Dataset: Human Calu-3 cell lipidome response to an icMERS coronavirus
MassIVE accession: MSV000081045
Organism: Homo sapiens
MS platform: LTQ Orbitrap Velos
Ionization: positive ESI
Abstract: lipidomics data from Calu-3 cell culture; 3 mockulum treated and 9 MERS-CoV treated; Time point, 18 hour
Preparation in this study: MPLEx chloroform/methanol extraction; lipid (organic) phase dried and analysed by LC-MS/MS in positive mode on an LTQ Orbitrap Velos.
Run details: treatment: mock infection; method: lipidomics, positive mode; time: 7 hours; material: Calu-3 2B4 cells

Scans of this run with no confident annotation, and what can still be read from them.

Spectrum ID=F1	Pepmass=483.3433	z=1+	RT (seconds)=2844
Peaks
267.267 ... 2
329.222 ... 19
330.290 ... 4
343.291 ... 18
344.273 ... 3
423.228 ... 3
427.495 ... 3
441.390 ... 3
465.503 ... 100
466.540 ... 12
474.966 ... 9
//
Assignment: The ion is C29H48NaO4+. This scan alone may not settle the call. Some main peaks are unassigned, so the spectrum may be mixed.

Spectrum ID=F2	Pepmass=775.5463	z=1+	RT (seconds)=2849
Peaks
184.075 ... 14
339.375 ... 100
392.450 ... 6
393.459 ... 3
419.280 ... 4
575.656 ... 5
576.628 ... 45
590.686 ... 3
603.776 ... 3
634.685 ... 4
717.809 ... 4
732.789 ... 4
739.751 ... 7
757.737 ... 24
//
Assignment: Best ion formula, uncertain: C42H80O10P+. This scan alone may not settle the call. Some main peaks are unassigned, so the spectrum may be mixed.

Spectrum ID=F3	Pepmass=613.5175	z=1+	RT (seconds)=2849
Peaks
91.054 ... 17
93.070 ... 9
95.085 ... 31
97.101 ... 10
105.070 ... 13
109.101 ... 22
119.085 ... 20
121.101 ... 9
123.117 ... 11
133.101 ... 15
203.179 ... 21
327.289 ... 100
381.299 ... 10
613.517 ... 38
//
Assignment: Best ion formula, uncertain: C40H69O4+.
Assigned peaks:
  91.054: C7H7+
  93.070: C7H9+
  95.085: C7H11+
  97.101: C7H13+
  105.070: C8H9+
  109.101: C8H13+
  119.085: C9H11+
  121.101: C9H13+
  123.117: C9H15+
  133.101: C10H13+
  203.179: C15H23+
  327.289: C20H39O3+
  381.299: C23H41O4+
  613.517: C40H69O4+ precursor

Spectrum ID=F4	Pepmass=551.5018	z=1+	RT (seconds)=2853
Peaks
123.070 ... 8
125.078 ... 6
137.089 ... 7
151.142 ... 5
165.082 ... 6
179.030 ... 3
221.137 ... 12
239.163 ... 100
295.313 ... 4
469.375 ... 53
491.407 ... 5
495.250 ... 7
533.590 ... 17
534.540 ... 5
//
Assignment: Best ion formula, uncertain: C35H67O4+.

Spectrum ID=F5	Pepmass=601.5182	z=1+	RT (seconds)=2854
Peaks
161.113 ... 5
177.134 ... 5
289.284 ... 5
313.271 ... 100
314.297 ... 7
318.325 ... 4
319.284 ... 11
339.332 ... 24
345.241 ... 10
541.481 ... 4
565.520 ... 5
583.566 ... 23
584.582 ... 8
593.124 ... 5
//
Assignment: Best ion formula, uncertain: C39H69O4+.

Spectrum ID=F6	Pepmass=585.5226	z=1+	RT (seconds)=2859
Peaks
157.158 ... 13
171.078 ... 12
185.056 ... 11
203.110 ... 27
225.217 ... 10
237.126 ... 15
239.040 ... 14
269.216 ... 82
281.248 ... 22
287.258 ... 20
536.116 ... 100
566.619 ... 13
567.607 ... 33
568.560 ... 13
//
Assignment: Best ion formula, uncertain: C39H69O3+. This scan alone may not settle the call. Some main peaks are unassigned, so the spectrum may be mixed.

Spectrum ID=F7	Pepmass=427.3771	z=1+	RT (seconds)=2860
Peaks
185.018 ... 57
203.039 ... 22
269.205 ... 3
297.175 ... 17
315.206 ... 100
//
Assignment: The ion is C26H51O4+. This scan alone may not settle the call. Some main peaks are unassigned, so the spectrum may be mixed.

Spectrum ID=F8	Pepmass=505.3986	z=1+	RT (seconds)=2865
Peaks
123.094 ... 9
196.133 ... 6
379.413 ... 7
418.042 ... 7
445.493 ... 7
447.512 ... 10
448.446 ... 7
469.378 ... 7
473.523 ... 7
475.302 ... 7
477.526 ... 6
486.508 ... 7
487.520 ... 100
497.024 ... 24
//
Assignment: Best ion formula, uncertain: C30H53N2O4+. This scan alone may not settle the call. Some main peaks are unassigned, so the spectrum may be mixed.

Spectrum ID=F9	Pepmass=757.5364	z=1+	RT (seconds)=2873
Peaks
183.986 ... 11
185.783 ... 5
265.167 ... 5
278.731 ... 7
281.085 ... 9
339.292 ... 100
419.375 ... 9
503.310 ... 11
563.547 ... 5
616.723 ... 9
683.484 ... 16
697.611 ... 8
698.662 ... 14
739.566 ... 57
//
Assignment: Best ion formula, uncertain: C42H78O9P+.

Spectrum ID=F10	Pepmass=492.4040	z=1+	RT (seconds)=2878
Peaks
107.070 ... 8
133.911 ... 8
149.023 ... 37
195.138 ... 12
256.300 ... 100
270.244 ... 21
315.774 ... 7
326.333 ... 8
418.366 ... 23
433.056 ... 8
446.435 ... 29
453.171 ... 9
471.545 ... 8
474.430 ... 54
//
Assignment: Best ion formula, uncertain: C30H54NO4+. This scan alone may not settle the call. Confidence 0.74.
Assigned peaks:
  107.070: C4H11O3+
  149.023: C8H5O3+
  195.138: C12H19O2+
  256.300: C17H38N+
  418.366: C27H48NO2+ loss of C3H6O2

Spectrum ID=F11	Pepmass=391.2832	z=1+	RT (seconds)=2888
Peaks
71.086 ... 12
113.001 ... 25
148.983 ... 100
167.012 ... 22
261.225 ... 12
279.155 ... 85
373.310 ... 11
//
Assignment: Best ion formula, uncertain: C24H39O4+. This scan alone may not settle the call. Some main peaks are unassigned, so the spectrum may be mixed.

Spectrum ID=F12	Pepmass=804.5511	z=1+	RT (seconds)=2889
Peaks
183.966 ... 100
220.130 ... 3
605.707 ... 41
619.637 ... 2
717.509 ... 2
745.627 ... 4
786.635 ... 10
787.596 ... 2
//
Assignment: Best ion formula, uncertain: C46H79NO8P+. This scan alone may not settle the call. Some main peaks are unassigned, so the spectrum may be mixed.

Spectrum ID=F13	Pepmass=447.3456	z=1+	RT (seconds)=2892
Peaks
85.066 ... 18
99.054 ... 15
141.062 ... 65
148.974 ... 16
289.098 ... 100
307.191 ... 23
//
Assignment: Ion C28H47O4+, likely [M+H]+ of C28H46O4; structure open. Some main peaks are unassigned, so the spectrum may be mixed.

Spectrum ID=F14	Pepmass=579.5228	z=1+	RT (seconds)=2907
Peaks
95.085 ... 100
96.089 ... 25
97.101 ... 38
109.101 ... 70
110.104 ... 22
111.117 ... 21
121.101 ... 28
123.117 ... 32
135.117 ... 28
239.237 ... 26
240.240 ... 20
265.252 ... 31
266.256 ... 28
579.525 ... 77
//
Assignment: Small ions: 135.117 C10H15+, 123.117 C9H15+, 121.101 C9H13+, 111.117 C8H15+, 109.101 C8H13+, 97.101 C7H13+, 95.085 C7H11+. Tentative formulas, best first: C39H67N2O+, score 0.15. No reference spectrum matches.

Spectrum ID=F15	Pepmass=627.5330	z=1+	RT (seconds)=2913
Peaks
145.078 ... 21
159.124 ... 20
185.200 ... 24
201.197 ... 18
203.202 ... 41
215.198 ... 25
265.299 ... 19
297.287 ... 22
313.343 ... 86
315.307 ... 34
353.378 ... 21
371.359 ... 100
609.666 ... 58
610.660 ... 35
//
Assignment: Best ion formula, uncertain: C41H71O4+. Some main peaks are unassigned, so the spectrum may be mixed.

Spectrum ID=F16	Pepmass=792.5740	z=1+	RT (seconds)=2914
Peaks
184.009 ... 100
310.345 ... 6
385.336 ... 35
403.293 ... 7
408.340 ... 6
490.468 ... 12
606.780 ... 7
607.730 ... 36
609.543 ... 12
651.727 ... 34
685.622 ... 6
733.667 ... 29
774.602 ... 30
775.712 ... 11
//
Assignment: Best ion formula, uncertain: C42H83NO10P+. This scan alone may not settle the call.

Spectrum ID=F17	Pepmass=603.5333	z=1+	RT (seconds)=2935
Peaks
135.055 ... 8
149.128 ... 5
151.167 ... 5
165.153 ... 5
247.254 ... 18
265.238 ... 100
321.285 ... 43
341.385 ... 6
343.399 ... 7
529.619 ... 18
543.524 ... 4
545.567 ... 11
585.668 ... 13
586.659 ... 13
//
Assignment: The ion is C39H71O4+. This scan alone may not settle the call. Some main peaks are unassigned, so the spectrum may be mixed.

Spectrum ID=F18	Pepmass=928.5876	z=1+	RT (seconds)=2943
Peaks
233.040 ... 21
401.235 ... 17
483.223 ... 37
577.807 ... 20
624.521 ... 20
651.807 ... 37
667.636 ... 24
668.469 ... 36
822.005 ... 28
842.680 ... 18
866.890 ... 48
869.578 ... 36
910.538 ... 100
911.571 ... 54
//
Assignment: Best ion formula, uncertain: C49H87NO13P+. This scan alone may not settle the call.

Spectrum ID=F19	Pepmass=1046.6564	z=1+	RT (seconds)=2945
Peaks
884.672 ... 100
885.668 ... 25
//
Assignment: Best ion formula, uncertain: C52H97NNaO18+. This ion alone may not settle the call.

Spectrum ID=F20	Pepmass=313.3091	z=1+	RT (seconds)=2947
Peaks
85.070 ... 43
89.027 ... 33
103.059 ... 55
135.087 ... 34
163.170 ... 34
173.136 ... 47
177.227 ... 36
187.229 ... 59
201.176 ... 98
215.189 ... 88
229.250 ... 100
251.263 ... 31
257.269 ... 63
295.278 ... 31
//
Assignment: Best ion formula, uncertain: C20H41O2+. Some main peaks are unassigned, so the spectrum may be mixed.

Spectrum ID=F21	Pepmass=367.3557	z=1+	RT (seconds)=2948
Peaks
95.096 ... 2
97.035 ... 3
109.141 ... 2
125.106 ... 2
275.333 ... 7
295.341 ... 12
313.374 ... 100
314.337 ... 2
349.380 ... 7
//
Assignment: Best ion formula, uncertain: C24H47O2+. This scan alone may not settle the call. Some main peaks are unassigned, so the spectrum may be mixed.

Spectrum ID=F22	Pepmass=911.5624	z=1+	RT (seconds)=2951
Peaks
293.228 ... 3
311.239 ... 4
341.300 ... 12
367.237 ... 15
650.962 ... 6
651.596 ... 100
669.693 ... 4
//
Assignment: The ion is C49H84O13P+. This scan alone may not settle the call.

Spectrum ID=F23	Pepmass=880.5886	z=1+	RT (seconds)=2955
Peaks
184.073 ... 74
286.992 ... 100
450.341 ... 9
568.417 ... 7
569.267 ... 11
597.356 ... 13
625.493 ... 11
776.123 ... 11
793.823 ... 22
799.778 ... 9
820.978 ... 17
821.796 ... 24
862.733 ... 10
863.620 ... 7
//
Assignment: Best ion formula, uncertain: C45H87NO13P+.

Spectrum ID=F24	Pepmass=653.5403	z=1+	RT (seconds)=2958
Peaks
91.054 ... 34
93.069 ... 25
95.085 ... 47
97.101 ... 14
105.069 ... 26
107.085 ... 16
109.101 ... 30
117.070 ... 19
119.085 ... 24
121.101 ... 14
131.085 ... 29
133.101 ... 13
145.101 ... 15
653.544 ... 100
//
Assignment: Small ions: 145.101 C11H13+, 133.101 C10H13+, 131.085 C10H11+, 121.101 C9H13+, 119.085 C9H11+, 117.070 C9H9+, 109.101 C8H13+, 107.085 C8H11+, 105.069 C8H9+, 97.101 C7H13+, 95.085 C7H11+, 93.069 C7H9+, 91.054 C7H7+. No confident formula. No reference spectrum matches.

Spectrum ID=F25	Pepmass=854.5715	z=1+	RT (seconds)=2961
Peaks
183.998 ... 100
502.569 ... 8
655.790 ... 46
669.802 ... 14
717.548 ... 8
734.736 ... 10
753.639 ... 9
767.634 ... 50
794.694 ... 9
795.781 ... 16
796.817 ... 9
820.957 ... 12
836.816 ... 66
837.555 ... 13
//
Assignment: Best ion formula, uncertain: C43H85NO13P+. This scan alone may not settle the call. Some main peaks are unassigned, so the spectrum may be mixed.

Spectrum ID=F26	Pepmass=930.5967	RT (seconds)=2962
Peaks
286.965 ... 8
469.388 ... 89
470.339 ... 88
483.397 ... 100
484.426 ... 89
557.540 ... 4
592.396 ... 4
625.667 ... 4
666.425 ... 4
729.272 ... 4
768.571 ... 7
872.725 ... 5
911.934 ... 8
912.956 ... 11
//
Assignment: Best ion formula, uncertain: C49H87NO13P+. The selected precursor is its M+2 isotope peak. Confidence 0.54.

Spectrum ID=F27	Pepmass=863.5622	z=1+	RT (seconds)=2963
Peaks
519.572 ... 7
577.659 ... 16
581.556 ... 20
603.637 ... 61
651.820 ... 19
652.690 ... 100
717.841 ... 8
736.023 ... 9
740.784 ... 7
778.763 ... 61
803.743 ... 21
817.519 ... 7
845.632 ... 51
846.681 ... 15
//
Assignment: Best ion formula, uncertain: C45H84O13P+. This scan alone may not settle the call. Some main peaks are unassigned, so the spectrum may be mixed.

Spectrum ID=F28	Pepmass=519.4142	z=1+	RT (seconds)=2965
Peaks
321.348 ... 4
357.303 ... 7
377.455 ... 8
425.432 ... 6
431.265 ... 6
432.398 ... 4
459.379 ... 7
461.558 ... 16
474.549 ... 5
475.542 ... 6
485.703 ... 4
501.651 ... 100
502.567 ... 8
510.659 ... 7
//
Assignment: Best ion formula, uncertain: C31H55N2O4+. This scan alone may not settle the call. Some main peaks are unassigned, so the spectrum may be mixed.

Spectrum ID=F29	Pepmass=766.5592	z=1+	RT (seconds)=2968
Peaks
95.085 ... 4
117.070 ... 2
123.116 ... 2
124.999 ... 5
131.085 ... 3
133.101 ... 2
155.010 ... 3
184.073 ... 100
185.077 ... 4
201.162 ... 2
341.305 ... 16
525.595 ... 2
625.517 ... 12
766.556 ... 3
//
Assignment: Best ion formula, uncertain: C40H81NO10P+. This scan alone may not settle the call. Confidence 0.61.
Assigned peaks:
  124.999: C2H6O4P+
  184.073: C5H15NO4P+
  341.305: C21H41O3+
  625.517: C34H74O7P+
  766.556: C40H81NO10P+ precursor
